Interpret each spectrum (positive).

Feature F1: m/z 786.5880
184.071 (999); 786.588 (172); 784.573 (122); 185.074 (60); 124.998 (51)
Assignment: Ion formula probably C44H85NO8P+. Likely class: Glycerophospholipids. A better scan would help confirm this. RT = 1055 s CE 20.
Peak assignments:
  m/z 124.998 C2H6O4P+
  m/z 184.071 C5H15NO4P+
  m/z 786.588 C44H85NO8P+ (precursor)

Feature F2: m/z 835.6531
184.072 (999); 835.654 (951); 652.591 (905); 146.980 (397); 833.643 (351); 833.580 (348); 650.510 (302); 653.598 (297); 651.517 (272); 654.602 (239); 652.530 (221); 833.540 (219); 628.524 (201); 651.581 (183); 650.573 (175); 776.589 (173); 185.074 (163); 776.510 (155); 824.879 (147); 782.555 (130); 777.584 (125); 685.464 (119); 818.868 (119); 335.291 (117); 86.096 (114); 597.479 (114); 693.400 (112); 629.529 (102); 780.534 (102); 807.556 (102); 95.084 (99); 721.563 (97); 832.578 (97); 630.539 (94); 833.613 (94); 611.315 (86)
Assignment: Ion formula probably C47H93N2NaO6P+. A better scan would help confirm this. RT = 1055 s CE 20.
Peak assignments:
  m/z 86.096 C5H12N+
  m/z 776.589 C44H84NNaO6P+ (loss of C3H9N)
  m/z 777.584 C43H83N2NaO6P+ (loss of C4H10)
  m/z 835.654 C47H93N2NaO6P+ (precursor)

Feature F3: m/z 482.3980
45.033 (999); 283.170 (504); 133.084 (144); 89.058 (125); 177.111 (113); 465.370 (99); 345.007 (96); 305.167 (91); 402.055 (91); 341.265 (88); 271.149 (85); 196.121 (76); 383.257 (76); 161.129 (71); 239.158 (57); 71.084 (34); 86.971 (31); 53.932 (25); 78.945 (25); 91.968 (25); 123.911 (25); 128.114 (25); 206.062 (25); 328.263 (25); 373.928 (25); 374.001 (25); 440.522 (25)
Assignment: Ion formula probably C25H56NO7+. This spectrum alone may not be enough to confirm it. RT = 1056 s CE 20.
Peak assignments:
  m/z 45.033 C2H5O+
  m/z 283.170 C12H27O7+
Candidates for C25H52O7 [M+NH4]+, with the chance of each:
  0.14 CCCCCCCCCCCCCOCCOCCOCCOCCOCCOCCO
  0.05 CCCCCCCCCCCC(C)OCCOCCOCCOCCOCCOCCO (in silico)
  0.81 other

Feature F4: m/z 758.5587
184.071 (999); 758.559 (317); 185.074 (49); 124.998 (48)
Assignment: Likely the lipid PC 34:2 (C42H80NO8P, [M+H]+). A better scan would help confirm this. RT = 1056 s CE 20.
Peak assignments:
  m/z 124.998 C2H6O4P+
  m/z 184.071 C5H15NO4P+
  m/z 758.559 C42H81NO8P+ (precursor)

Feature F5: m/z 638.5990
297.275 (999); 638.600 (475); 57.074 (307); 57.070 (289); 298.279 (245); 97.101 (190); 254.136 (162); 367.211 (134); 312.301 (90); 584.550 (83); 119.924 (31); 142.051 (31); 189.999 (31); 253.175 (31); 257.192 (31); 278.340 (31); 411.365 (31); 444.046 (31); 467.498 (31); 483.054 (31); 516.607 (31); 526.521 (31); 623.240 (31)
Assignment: Fragments with one fitting formula: 97.101 C7H13+, 57.070 C4H9+. RT = 1056 s CE 20.

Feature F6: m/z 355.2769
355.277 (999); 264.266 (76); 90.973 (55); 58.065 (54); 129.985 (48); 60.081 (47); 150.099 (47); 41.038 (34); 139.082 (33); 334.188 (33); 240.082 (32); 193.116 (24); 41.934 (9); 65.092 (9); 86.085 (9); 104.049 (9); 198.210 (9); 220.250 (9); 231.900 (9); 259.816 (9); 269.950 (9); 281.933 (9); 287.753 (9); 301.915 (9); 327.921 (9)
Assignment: Fragments with one fitting formula: 60.081 C3H10N+, 58.065 C3H8N+, 41.038 C3H5+. RT = 1055 s CE 20.

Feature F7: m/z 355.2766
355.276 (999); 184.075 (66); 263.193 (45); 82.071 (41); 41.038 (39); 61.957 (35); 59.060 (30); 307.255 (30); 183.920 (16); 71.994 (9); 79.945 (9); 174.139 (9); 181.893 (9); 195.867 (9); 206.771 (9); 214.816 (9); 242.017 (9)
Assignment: Fragments with one fitting formula: 59.060 C2H7N2+, 41.038 C3H5+. RT = 1055 s CE 20.

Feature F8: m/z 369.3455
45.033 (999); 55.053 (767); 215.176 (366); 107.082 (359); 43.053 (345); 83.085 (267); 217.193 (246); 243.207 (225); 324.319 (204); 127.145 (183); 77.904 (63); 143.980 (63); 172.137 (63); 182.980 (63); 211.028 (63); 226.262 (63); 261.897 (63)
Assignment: Tentative formulas, best first: C22H45N2O2+ 0.78. The first would be C22H44N2O2 as [M+H]+. If C22H45N2O2+: peaks explained: 243.207 C13H27N2O2+, 215.176 C11H23N2O2+, 107.082 C3H11N2O2+, 83.085 C6H11+, 55.053 C4H7+, 45.033 C2H5O+, 43.053 C3H7+. RT = 1057 s CE 20.

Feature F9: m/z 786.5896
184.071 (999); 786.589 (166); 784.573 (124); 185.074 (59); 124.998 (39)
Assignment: Ion formula probably C44H85NO8P+. A better scan would help confirm this. RT = 1056 s CE 20.
Peak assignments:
  m/z 184.071 C5H15NO4P+
  m/z 786.589 C44H85NO8P+ (precursor)

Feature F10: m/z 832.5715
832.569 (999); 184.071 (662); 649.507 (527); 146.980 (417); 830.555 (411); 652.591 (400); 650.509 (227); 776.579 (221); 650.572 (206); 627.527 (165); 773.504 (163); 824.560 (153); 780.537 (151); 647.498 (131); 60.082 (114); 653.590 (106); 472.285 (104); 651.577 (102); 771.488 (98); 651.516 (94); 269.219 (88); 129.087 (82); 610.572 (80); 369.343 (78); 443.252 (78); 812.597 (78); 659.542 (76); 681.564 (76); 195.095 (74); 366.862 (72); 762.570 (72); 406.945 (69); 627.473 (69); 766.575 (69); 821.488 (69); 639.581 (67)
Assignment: Ion formula probably C46H84NNaO8P+. A better scan would help confirm this. RT = 1055 s CE 20.
Peak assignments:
  m/z 60.082 C3H10N+
  m/z 773.504 C43H75NaO8P+ (loss of C3H9N)
  m/z 832.569 C46H84NNaO8P+ (precursor)

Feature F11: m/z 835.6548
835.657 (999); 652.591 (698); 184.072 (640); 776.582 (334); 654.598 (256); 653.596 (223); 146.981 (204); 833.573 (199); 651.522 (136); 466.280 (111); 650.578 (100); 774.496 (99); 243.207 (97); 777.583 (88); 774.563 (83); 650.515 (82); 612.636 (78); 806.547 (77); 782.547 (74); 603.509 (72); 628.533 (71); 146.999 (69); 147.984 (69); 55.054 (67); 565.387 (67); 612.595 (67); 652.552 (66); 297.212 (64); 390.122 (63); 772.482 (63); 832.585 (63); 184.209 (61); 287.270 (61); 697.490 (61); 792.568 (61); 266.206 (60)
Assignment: Ion formula probably C47H93N2NaO6P+. A better scan would help confirm this. RT = 1055 s CE 20.
Peak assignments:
  m/z 55.054 C4H7+
  m/z 266.206 C14H29NNaO2+
  m/z 297.212 C14H30N2NaO3+
  m/z 776.582 C44H84NNaO6P+ (loss of C3H9N)
  m/z 835.657 C47H93N2NaO6P+ (precursor)

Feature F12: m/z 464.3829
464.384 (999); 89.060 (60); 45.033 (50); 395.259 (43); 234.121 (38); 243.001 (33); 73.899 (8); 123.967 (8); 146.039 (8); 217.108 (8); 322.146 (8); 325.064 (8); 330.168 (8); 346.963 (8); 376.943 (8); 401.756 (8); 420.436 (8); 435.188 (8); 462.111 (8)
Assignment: Fragments with one fitting formula: 89.060 C4H9O2+, 45.033 C2H5O+. Possible markers: 89.060 (polyethylene glycol unit). RT = 1056 s CE 20.

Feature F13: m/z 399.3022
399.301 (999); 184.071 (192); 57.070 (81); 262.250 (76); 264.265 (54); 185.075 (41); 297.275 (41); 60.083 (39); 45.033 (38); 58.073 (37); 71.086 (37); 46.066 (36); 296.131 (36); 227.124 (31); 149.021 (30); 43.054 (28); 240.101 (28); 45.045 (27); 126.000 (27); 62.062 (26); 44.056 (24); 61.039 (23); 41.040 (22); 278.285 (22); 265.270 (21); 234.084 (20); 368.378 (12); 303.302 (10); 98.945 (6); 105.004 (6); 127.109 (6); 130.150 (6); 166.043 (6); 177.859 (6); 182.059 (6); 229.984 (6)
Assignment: Fragments with one fitting formula: 71.086 C5H11+, 57.070 C4H9+, 46.066 C2H8N+, 45.033 C2H5O+, 43.054 C3H7+, 41.040 C3H5+. RT = 1055 s CE 20.

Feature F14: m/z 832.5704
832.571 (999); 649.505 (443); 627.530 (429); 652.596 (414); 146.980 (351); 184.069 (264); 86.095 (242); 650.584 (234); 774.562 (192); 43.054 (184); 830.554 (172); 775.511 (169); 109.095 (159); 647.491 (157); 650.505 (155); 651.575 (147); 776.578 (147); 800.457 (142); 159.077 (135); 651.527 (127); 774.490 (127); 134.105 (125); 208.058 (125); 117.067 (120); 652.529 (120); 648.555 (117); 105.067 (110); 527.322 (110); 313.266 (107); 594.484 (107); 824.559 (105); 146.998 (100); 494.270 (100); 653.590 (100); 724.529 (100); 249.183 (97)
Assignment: Tentatively the lipid PC O-38:5;O (C46H84NO8P, [M+Na]+). A better scan would help confirm this. RT = 1055 s CE 20.
Peak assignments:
  m/z 43.054 C3H7+
  m/z 86.095 C5H12N+
  m/z 146.980 C2H5NaO4P+
  m/z 159.077 C9H12NaO+
  m/z 527.322 C30H49NaO4P+
  m/z 832.571 C46H84NNaO8P+ (precursor)

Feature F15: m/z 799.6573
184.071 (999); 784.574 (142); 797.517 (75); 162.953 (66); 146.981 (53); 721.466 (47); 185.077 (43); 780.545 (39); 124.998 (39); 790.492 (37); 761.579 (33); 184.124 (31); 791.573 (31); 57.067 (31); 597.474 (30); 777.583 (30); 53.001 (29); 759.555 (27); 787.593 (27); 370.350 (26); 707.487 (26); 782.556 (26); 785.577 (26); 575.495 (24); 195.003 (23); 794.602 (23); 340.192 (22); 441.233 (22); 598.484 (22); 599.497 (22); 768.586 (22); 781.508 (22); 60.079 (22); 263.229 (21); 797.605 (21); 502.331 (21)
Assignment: Likely the lipid SM 41:2;O2 (C46H91N2O6P, [M+H]+). The spectrum may be mixed. RT = 1054 s CE 20.
Peak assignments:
  m/z 162.953 C2N2O5P+
  m/z 184.071 C5H15NO4P+

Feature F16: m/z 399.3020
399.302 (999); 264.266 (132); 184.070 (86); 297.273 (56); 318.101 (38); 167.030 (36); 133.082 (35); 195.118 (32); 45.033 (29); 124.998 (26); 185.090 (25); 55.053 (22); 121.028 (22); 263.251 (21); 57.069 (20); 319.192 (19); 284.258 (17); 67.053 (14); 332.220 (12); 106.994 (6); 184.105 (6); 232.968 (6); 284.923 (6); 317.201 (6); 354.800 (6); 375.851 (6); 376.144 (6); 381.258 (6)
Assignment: Fragments with one fitting formula: 57.069 C4H9+, 55.053 C4H7+, 45.033 C2H5O+. RT = 1054 s CE 20.

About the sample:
Organism or sample type: Homo sapiens
Acquired on: Bruker TIMS tof MS
Preparation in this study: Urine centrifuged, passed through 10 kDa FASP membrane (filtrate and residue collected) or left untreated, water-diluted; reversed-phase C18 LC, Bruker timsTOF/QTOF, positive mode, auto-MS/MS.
Run details: material: urine; extract: FASP filtrate; factor: Metabolite peak Area; sample source: Urine; chromatography: Reversed phase; Bruker Intensity Solo 1.8 C18-2 (2.1 × 100 mm 1.8 μm 90 Å)
Project: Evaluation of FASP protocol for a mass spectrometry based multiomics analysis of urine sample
